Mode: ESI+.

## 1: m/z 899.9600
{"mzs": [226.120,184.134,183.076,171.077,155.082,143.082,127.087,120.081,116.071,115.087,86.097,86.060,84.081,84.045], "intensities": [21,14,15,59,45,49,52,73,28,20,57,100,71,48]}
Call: Small ions: 171.077 C7H11N2O3+, 155.082 C7H11N2O2+, 143.082 C6H11N2O2+, 127.087 C6H11N2O+, 120.081 C8H10N+, 116.071 C5H10NO2+, 115.087 C5H11N2O+, 86.097 C5H12N+, 86.060 C4H8NO+, 84.081 C5H10N+, 84.045 C4H6NO+. Possible markers: 120.081 (phenylalanine immonium), 86.097 (leucine or isoleucine immonium), 84.081 (lysine or pipecolate immonium). tR 5.8 min.

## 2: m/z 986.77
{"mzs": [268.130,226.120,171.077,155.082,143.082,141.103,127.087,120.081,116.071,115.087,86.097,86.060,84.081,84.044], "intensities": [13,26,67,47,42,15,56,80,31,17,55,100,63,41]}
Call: Small ions: 171.077 C7H11N2O3+, 155.082 C7H11N2O2+, 143.082 C6H11N2O2+, 141.103 C7H13N2O+, 127.087 C6H11N2O+, 120.081 C8H10N+, 116.071 C5H10NO2+, 115.087 C5H11N2O+, 86.097 C5H12N+, 86.060 C4H8NO+, 84.081 C5H10N+, 84.044 C4H6NO+. Possible markers: 120.081 (phenylalanine immonium), 86.097 (leucine or isoleucine immonium), 84.081 (lysine or pipecolate immonium). tR 5.9 min.

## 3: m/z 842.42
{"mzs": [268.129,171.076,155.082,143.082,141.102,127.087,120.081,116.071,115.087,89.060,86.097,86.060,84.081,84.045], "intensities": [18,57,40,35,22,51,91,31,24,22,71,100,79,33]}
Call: Small ions: 171.076 C7H11N2O3+, 155.082 C7H11N2O2+, 143.082 C6H11N2O2+, 141.102 C7H13N2O+, 127.087 C6H11N2O+, 120.081 C8H10N+, 116.071 C5H10NO2+, 115.087 C5H11N2O+, 89.060 C4H9O2+, 86.097 C5H12N+, 86.060 C4H8NO+, 84.081 C5H10N+, 84.045 C4H6NO+. Possible markers: 120.081 (phenylalanine immonium), 89.060 (polyethylene glycol unit), 86.097 (leucine or isoleucine immonium). tR 5.9 min.

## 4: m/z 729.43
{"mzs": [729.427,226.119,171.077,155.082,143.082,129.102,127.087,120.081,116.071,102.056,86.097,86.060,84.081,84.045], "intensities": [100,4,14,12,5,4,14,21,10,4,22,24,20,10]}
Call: Small ions: 171.077 C7H11N2O3+, 155.082 C7H11N2O2+, 129.102 C6H13N2O+, 127.087 C6H11N2O+, 120.081 C8H10N+, 116.071 C5H10NO2+, 102.056 C4H8NO2+, 86.097 C5H12N+, 86.060 C4H8NO+, 84.081 C5H10N+, 84.045 C4H6NO+. Possible markers: 120.081 (phenylalanine immonium), 86.097 (leucine or isoleucine immonium), 84.081 (lysine or pipecolate immonium). tR 5.8 min.

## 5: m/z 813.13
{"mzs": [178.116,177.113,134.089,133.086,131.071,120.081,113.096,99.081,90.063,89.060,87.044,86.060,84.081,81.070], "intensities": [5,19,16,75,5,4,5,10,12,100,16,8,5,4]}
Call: Small ions: 133.086 C6H13O3+, 131.071 C6H11O3+, 99.081 C6H11O+, 89.060 C4H9O2+, 87.044 C4H7O2+, 86.060 C4H8NO+, 84.081 C5H10N+. Possible markers: 133.086 (polyethylene glycol unit), 89.060 (polyethylene glycol unit). tR 6.0 min.

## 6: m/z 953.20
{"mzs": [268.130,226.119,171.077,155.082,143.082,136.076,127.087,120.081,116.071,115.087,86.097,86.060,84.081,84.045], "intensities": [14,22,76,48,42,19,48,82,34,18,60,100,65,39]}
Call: Small ions: 171.077 C7H11N2O3+, 155.082 C7H11N2O2+, 143.082 C6H11N2O2+, 136.076 C8H10NO+, 127.087 C6H11N2O+, 120.081 C8H10N+, 116.071 C5H10NO2+, 115.087 C5H11N2O+, 86.097 C5H12N+, 86.060 C4H8NO+, 84.081 C5H10N+, 84.045 C4H6NO+. Possible markers: 136.076 (tyrosine immonium), 120.081 (phenylalanine immonium), 86.097 (leucine or isoleucine immonium). tR 5.8 min.

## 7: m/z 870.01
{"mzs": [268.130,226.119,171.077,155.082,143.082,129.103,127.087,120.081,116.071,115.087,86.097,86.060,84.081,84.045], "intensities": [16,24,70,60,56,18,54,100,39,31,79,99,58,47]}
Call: Small ions: 171.077 C7H11N2O3+, 155.082 C7H11N2O2+, 143.082 C6H11N2O2+, 129.103 C6H13N2O+, 127.087 C6H11N2O+, 120.081 C8H10N+, 116.071 C5H10NO2+, 115.087 C5H11N2O+, 86.097 C5H12N+, 86.060 C4H8NO+, 84.081 C5H10N+, 84.045 C4H6NO+. Possible markers: 120.081 (phenylalanine immonium), 86.097 (leucine or isoleucine immonium), 84.081 (lysine or pipecolate immonium). tR 5.7 min.

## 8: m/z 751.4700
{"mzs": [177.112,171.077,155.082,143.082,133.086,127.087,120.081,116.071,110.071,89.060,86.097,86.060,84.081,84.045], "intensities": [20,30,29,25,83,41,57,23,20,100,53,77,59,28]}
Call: Small ions: 171.077 C7H11N2O3+, 155.082 C7H11N2O2+, 143.082 C6H11N2O2+, 133.086 C6H13O3+, 127.087 C6H11N2O+, 120.081 C8H10N+, 116.071 C5H10NO2+, 110.071 C5H8N3+, 89.060 C4H9O2+, 86.097 C5H12N+, 86.060 C4H8NO+, 84.081 C5H10N+, 84.045 C4H6NO+. Possible markers: 133.086 (polyethylene glycol unit), 120.081 (phenylalanine immonium), 110.071 (histidine immonium). tR 5.9 min.

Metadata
Source given for the study: environmental samples
MS platform: Q Exactive
Setting: coral reef, Moorea
Extract: solid-phase extraction (PPL)
Material: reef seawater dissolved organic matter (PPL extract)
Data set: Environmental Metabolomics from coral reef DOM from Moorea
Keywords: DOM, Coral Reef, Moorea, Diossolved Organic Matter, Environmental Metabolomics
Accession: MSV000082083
